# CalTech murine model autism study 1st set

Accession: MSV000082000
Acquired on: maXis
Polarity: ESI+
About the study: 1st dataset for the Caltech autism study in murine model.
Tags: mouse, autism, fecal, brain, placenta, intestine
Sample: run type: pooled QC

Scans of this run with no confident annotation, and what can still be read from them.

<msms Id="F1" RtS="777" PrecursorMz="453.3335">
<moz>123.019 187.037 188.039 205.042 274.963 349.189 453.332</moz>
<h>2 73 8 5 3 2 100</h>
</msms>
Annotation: Best ion formula, uncertain: C28H46NaO3+. Another ion of the same compound would help confirm this.
Fragment ions: 187.037: C9H8NaO3+ | 453.332: C28H46NaO3+ precursor

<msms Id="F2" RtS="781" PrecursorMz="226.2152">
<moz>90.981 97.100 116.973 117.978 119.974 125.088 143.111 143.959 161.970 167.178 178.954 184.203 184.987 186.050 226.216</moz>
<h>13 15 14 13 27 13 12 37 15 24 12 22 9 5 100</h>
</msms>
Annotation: No confident match or formula.

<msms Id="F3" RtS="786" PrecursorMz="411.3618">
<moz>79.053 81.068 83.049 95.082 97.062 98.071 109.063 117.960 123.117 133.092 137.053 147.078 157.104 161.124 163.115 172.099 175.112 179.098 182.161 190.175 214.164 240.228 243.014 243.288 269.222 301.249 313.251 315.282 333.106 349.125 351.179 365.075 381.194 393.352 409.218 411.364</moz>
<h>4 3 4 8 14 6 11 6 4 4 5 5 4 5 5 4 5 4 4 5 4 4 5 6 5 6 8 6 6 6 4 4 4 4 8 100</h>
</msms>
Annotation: Best ion formula, uncertain: C29H47O+.

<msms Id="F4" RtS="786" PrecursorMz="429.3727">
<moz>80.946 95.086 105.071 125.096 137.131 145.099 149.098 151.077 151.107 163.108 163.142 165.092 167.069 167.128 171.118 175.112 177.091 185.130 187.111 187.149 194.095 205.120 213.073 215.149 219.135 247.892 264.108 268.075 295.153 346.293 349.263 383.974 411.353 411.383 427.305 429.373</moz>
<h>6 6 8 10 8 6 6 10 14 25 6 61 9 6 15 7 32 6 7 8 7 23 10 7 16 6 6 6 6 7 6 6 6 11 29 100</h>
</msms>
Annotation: Best ion formula, uncertain: C29H49O2+. A better scan would help confirm this.

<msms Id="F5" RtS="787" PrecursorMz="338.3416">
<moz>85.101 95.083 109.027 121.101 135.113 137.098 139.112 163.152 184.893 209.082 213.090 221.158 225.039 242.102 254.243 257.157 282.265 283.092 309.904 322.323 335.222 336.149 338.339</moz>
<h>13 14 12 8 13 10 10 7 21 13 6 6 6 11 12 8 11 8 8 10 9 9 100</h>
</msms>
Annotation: Best ion formula, uncertain: C22H44NO+. A better scan would help confirm this.

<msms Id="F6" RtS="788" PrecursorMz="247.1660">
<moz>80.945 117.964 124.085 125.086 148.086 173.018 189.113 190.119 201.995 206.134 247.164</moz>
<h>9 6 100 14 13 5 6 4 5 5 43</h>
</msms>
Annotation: Best ion formula, uncertain: C12H19N6+. A better scan would help confirm this. Some main peaks are unassigned, so the spectrum may be mixed.

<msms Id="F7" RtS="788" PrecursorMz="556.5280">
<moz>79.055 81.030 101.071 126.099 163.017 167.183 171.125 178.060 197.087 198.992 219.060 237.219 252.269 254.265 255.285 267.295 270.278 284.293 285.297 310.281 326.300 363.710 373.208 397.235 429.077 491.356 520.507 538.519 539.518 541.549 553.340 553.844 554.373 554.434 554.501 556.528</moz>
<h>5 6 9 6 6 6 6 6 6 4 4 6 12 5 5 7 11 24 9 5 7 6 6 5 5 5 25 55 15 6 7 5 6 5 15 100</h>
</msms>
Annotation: Tentatively the lipid Cer 34:0;O3 (C34H69NO4, [M+H]+).
Fragment ions: 79.055: C6H7+ | 237.219: C16H29O+ | 252.269: C17H34N+ | 270.278: C17H36NO+ | 284.293: C18H38NO+ | 520.507: C34H66NO2+ loss of 2 H2O | 538.519: C34H68NO3+ loss of H2O | 556.528: C34H70NO4+ precursor

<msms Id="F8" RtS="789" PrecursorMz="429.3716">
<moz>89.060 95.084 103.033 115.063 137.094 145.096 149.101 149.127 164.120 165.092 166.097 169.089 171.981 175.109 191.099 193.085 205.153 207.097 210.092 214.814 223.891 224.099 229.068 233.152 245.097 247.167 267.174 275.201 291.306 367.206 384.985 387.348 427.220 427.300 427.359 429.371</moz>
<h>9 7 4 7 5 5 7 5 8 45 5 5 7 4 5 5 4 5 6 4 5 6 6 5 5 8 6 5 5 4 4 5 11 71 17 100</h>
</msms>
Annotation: Best ion formula, uncertain: C29H49O2+.

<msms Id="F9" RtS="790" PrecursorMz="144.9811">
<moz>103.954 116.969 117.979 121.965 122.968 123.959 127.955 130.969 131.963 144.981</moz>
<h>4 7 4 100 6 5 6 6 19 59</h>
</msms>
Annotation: Reads as inorganic or metal-containing ion.

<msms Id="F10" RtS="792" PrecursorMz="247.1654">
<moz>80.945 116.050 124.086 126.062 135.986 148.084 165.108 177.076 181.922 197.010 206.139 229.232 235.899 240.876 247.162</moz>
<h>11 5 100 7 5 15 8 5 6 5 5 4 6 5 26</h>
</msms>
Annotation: Best ion formula, uncertain: C12H19N6+. A better scan would help confirm this.
Fragment ions: 116.050: C8H6N+ | 124.086: C6H10N3+ | 206.139: C10H16N5+ loss of C2H3N

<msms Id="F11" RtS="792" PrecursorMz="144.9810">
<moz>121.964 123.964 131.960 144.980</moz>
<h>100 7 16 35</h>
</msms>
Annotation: Reads as inorganic or metal-containing ion.

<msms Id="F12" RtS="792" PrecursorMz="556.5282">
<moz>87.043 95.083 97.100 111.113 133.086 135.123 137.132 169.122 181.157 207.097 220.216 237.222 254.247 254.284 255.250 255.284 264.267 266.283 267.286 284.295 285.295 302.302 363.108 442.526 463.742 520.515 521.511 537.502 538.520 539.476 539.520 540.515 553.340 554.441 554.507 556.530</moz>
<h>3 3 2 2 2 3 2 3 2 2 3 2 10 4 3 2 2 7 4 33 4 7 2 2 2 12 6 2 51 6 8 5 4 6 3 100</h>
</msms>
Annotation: Probably Cer 34:0;O3, C34H69NO4, as [M+H]+.
Fragment ions: 87.043: C4H7O2+ | 97.100: C7H13+ | 137.132: C10H17+ | 169.122: C10H17O2+ | 181.157: C12H21O+ | 237.222: C16H29O+ | 254.247: C16H32NO+ | 254.284: C17H36N+ | 264.267: C18H34N+ | 266.283: C18H36N+ | 284.295: C18H38NO+ | 302.302: C18H40NO2+ | 538.520: C34H68NO3+ loss of H2O | 556.530: C34H70NO4+ precursor

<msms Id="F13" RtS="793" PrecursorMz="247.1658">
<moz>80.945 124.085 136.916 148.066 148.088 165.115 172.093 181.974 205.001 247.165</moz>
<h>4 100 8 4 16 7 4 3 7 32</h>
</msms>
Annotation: Best ion formula, uncertain: C12H19N6+. A better scan would help confirm this. Some main peaks are unassigned, so the spectrum may be mixed.

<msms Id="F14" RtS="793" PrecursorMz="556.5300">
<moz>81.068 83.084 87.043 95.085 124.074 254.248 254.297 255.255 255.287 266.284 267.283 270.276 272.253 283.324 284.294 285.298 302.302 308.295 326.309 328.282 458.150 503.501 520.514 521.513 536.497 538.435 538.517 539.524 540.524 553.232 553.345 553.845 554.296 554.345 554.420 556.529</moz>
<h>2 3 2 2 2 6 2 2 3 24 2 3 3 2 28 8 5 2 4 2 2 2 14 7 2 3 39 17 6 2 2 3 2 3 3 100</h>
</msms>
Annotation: Probably Cer 34:0;O3, C34H69NO4, as [M+H]+.
Fragment ions: 87.043: C4H7O2+ | 254.248: C16H32NO+ | 266.284: C18H36N+ | 284.294: C18H38NO+ | 302.302: C18H40NO2+ | 328.282: C19H38NO3+ | 538.517: C34H68NO3+ loss of H2O | 556.529: C34H70NO4+ precursor

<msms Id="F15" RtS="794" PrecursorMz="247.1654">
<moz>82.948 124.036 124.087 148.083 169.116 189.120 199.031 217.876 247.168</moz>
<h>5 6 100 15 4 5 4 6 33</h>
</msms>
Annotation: The ion is C12H19N6+. A better scan would help confirm this.
Fragment ions: 124.087: C6H10N3+ | 247.168: C12H19N6+ precursor

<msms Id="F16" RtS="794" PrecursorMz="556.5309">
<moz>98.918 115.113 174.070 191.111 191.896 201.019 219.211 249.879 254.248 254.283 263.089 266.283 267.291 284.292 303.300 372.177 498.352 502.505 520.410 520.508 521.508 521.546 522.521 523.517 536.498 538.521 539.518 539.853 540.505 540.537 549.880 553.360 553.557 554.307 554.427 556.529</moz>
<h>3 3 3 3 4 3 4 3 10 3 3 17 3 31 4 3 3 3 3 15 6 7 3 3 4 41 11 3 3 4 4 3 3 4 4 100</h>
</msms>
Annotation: Tentatively the lipid Cer 34:0;O3 (C34H69NO4, [M+H]+).
Fragment ions: 219.211: C16H27+ | 254.248: C16H32NO+ | 254.283: C17H36N+ | 266.283: C18H36N+ | 284.292: C18H38NO+ | 520.508: C34H66NO2+ loss of 2 H2O | 538.521: C34H68NO3+ loss of H2O | 556.529: C34H70NO4+ precursor
